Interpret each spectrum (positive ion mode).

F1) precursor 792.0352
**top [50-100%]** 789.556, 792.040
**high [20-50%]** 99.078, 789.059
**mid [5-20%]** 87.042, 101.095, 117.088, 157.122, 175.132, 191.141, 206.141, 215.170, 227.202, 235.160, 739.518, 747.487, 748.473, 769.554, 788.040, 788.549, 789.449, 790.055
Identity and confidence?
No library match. No formula scored well. Small ions: 157.122 C9H17O2+. RT 567 s.

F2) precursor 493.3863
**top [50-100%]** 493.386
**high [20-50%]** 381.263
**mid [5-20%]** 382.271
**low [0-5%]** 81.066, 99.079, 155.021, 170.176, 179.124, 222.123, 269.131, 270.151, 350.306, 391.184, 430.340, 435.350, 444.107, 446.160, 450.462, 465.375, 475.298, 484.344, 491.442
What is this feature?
Tentative composition C28H54NaO5+. A better scan would help confirm this. RT 570 s.

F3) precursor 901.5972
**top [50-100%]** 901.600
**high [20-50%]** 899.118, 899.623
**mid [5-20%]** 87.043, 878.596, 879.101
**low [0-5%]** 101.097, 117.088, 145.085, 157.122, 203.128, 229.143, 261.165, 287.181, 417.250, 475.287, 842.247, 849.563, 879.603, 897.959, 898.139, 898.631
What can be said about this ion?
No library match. No formula scored well. Small ions: 157.122 C9H17O2+, 87.043 C4H7O2+. RT 572 s.

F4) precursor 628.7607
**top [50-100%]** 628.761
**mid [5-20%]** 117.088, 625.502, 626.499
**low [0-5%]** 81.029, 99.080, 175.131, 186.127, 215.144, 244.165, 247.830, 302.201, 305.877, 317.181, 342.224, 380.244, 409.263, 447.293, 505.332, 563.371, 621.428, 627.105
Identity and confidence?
Reads as inorganic or metal-containing ion. A better scan would help confirm this. RT 572 s.

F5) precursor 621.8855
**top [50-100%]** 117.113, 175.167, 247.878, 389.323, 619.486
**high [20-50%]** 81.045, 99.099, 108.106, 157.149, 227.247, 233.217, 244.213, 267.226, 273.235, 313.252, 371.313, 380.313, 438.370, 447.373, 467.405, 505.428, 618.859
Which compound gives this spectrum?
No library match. No formula scored well. Small ions: 117.113 C4H13N4+, 81.045 C4H5N2+. RT 575 s.

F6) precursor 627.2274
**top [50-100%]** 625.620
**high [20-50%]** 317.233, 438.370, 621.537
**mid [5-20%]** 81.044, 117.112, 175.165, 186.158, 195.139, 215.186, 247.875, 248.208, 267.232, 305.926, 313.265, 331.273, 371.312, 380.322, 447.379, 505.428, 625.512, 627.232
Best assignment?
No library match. No formula scored well. Small ions: 117.112 C4H13N4+, 81.044 C4H5N2+. RT 575 s.

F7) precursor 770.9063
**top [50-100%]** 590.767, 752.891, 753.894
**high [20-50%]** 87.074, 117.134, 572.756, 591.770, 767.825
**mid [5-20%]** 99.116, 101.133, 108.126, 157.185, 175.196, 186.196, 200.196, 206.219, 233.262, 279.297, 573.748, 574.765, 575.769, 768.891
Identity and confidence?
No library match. No formula scored well. Mass differences fit H2O to 752.891. Small ions: 99.116 C7H15+. RT 577 s.

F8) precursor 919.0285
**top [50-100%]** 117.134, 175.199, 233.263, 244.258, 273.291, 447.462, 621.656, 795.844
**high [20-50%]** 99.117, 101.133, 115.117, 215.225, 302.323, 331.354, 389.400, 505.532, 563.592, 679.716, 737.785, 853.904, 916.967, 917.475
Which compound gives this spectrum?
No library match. No formula scored well. Small ions: 101.133 C7H17+, 99.117 C7H15+. RT 577 s.

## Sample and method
Sample origin: Homo sapiens
MS platform: maXis
Material: feces
Study: Danone fermentation study
Accession: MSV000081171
